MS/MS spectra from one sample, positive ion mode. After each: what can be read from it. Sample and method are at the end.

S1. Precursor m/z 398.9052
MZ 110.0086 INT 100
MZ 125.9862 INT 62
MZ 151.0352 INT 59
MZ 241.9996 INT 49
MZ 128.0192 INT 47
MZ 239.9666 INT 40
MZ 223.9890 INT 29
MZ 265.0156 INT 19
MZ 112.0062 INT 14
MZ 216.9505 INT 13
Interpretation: Reads as inorganic or metal-containing ion. A better scan would help confirm this.

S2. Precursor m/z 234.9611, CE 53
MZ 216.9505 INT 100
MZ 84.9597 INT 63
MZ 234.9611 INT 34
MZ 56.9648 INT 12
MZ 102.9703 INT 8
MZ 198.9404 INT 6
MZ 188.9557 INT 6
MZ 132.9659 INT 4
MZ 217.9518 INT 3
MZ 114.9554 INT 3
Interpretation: Reads as inorganic or metal-containing ion.

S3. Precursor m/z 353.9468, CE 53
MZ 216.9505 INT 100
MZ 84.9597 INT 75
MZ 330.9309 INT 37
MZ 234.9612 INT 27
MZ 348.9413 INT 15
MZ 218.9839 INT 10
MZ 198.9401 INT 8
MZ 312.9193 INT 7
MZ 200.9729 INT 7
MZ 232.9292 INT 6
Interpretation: Reads as inorganic or metal-containing ion.

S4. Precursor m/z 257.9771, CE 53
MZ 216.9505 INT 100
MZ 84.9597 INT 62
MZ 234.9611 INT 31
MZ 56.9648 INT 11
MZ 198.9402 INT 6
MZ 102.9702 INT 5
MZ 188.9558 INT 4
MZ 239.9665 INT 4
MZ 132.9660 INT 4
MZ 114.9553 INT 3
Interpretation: Reads as inorganic or metal-containing ion.

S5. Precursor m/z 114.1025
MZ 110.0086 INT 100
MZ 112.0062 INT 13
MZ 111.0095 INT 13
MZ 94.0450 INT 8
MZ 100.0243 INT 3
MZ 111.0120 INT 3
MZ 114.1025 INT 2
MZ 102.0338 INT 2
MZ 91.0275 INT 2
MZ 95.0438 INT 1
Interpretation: Tentative composition C5H12N3+. Another ion of the same compound would help confirm this. Some main peaks are unassigned, so the spectrum may be mixed.

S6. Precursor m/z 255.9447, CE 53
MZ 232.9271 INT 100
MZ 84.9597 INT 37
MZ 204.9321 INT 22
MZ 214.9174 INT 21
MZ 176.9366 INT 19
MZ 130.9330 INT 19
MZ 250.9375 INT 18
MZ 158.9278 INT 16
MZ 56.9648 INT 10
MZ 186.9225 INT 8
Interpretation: Reads as inorganic or metal-containing ion.

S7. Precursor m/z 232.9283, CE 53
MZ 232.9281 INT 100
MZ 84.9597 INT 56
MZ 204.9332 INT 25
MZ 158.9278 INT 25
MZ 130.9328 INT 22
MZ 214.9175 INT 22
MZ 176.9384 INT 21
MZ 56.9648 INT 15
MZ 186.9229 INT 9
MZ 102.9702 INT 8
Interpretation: Reads as inorganic or metal-containing ion.

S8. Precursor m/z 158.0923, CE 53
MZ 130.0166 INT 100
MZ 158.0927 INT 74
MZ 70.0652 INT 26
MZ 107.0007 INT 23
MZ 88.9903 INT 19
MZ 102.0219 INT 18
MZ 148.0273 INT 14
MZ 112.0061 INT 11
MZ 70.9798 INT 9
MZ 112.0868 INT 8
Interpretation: The ion is C6H12N3O2+. A better scan would help confirm this. Some main peaks are unassigned, so the spectrum may be mixed.

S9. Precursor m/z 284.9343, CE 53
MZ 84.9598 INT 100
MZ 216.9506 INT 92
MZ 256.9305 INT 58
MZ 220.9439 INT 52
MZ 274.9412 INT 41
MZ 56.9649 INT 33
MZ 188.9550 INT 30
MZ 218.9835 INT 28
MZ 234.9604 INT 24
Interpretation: Reads as inorganic or metal-containing ion.

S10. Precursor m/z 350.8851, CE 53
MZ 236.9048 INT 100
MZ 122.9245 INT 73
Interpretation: Reads as inorganic or metal-containing ion. A better scan would help confirm this.

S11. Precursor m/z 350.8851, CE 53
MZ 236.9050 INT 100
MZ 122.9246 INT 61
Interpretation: Reads as inorganic or metal-containing ion. A better scan would help confirm this.

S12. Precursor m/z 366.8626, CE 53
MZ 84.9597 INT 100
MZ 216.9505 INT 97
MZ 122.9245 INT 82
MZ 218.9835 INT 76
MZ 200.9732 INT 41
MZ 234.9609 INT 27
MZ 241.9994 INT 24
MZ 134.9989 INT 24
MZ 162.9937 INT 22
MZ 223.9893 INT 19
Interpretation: Reads as inorganic or metal-containing ion.

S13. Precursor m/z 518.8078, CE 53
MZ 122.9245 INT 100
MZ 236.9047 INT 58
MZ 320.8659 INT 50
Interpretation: Reads as inorganic or metal-containing ion.

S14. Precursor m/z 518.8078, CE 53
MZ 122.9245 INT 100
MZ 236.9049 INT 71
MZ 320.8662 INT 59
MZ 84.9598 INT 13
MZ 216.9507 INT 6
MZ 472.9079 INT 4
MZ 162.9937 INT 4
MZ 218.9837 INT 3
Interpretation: Reads as inorganic or metal-containing ion.

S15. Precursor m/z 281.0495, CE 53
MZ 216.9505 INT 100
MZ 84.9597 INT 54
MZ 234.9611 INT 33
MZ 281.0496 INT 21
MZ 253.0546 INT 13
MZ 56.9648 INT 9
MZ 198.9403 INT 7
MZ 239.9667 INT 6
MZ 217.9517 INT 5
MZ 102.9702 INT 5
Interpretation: Reads as inorganic or metal-containing ion.

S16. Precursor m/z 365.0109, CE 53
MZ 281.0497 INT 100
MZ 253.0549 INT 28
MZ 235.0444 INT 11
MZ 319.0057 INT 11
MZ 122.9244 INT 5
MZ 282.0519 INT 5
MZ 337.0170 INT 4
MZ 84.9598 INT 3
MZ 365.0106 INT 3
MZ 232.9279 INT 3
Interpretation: Reads as siloxane background ion.

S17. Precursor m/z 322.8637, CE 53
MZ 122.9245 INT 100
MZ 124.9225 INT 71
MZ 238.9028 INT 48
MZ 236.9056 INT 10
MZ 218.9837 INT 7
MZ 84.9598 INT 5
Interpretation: Reads as inorganic or metal-containing ion.

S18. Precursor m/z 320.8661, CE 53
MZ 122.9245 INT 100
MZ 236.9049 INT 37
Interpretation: Reads as inorganic or metal-containing ion. A better scan would help confirm this.

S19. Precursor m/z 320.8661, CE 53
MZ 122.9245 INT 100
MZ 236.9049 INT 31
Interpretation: Reads as inorganic or metal-containing ion. A better scan would help confirm this.

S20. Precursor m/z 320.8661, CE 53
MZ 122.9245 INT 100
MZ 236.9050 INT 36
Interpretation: Reads as inorganic or metal-containing ion. A better scan would help confirm this.

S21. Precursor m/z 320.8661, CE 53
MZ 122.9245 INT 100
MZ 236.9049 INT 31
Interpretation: Reads as inorganic or metal-containing ion. A better scan would help confirm this.

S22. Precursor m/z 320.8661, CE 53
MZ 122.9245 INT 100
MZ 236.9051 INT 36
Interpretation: Reads as inorganic or metal-containing ion. A better scan would help confirm this.

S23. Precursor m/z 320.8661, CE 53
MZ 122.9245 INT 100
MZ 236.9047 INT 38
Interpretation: Reads as inorganic or metal-containing ion. A better scan would help confirm this.

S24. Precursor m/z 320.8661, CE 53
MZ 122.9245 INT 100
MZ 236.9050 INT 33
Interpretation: Reads as inorganic or metal-containing ion. A better scan would help confirm this.

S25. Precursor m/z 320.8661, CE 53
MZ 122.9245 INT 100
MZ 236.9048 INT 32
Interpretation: Reads as inorganic or metal-containing ion. A better scan would help confirm this.

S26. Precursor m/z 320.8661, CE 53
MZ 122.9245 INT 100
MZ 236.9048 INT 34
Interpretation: Reads as inorganic or metal-containing ion. A better scan would help confirm this.

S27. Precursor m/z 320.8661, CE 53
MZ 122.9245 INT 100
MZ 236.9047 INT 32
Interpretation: Reads as inorganic or metal-containing ion. A better scan would help confirm this.

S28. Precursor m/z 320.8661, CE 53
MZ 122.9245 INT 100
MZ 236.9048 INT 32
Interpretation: Reads as inorganic or metal-containing ion. A better scan would help confirm this.

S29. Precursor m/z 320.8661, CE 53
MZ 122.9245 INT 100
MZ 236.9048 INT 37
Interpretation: Reads as inorganic or metal-containing ion. A better scan would help confirm this.

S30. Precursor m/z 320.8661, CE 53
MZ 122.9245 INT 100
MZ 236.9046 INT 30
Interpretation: Reads as inorganic or metal-containing ion. A better scan would help confirm this.

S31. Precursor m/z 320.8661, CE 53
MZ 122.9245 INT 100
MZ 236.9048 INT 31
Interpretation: Reads as inorganic or metal-containing ion. A better scan would help confirm this.

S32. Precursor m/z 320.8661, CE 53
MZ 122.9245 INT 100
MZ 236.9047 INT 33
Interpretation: Reads as inorganic or metal-containing ion. A better scan would help confirm this.

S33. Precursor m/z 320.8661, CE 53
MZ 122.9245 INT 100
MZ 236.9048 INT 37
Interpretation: Reads as inorganic or metal-containing ion. A better scan would help confirm this.

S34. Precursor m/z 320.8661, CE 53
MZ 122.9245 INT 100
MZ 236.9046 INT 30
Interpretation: Reads as inorganic or metal-containing ion. A better scan would help confirm this.
